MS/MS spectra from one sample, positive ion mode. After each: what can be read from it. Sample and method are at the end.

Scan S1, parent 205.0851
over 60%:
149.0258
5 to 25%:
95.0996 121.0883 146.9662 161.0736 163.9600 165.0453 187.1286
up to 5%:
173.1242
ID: The ion is C12H13O3+. This scan alone may not settle the call. Some main peaks are unassigned, so the spectrum may be mixed. RT 13.7 min.

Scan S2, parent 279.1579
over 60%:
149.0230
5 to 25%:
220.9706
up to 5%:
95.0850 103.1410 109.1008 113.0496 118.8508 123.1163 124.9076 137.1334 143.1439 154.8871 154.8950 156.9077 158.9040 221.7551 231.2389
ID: C16H23O4+; most likely C16H22O4 as [M+H]+. No structure assigned. Confidence 0.93. RT 12.7 min.
Chance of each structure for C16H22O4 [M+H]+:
Dibutyl phthalate, CCCCOC(=O)c1ccccc1C(=O)OCCCC (30%)
Diisobutyl phthalate, CC(C)COC(=O)c1ccccc1C(=O)OCC(C)C (11%)
MEHP, CCCCC(CC)COC(=O)c1ccccc1C(=O)O (8%)
Octyl hydrogen phthalate, CCCCCCCCOC(=O)c1ccccc1C(=O)O (5%)
other (46%)
Peak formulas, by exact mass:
m/z 95.0850 C7H11+
m/z 149.0230 C8H5O3+

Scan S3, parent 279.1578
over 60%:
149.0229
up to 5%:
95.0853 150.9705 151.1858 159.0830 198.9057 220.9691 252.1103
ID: C16H23O4+; most likely C16H22O4 as [M+H]+. No structure assigned. Class: Benzene and substituted derivatives. Confidence 0.95. RT 13.6 min.
Chance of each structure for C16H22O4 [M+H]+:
Dibutyl phthalate, CCCCOC(=O)c1ccccc1C(=O)OCCCC (30%)
Diisobutyl phthalate, CC(C)COC(=O)c1ccccc1C(=O)OCC(C)C (11%)
MEHP, CCCCC(CC)COC(=O)c1ccccc1C(=O)O (8%)
Octyl hydrogen phthalate, CCCCCCCCOC(=O)c1ccccc1C(=O)O (5%)
other (46%)
Peak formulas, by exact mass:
m/z 149.0229 C8H5O3+

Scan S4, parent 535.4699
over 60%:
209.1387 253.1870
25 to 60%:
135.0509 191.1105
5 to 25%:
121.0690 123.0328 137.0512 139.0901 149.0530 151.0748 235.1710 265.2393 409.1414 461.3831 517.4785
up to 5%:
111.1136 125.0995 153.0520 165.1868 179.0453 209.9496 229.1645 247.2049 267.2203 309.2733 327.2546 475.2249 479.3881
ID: The ion is C34H63O4+. This scan alone may not settle the call. Some main peaks are unassigned, so the spectrum may be mixed. RT 13.5 min.

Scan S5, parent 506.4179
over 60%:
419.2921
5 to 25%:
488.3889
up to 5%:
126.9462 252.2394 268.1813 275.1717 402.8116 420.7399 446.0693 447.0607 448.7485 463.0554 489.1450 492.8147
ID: Tentative composition C31H56NO4+. This scan alone may not settle the call. Some main peaks are unassigned, so the spectrum may be mixed. RT 13.4 min.

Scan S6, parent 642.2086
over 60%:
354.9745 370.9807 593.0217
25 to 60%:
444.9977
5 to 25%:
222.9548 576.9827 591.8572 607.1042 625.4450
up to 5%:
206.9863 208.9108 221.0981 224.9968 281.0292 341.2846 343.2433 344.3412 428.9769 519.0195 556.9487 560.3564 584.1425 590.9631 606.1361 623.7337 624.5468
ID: Reads as siloxane background ion. This scan alone may not settle the call. Confidence 0.93. RT 12.9 min.

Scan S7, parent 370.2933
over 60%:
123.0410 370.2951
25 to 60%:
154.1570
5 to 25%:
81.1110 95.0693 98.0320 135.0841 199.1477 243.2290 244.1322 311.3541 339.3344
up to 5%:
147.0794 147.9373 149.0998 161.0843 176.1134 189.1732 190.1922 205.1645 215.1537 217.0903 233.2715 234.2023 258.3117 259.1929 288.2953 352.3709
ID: Tentative composition C21H40NO4+. This scan alone may not settle the call. RT 13.4 min.

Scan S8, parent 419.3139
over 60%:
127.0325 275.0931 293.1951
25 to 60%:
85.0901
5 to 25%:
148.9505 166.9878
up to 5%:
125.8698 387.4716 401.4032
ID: The ion is C26H43O4+. This scan alone may not settle the call. Some main peaks are unassigned, so the spectrum may be mixed. RT 12.5 min.

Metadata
Mass spectrometer: LTQ Velos ETD
Run type: pooled QC
Method: LC-MS/MS lipidomics positive mode
Dataset: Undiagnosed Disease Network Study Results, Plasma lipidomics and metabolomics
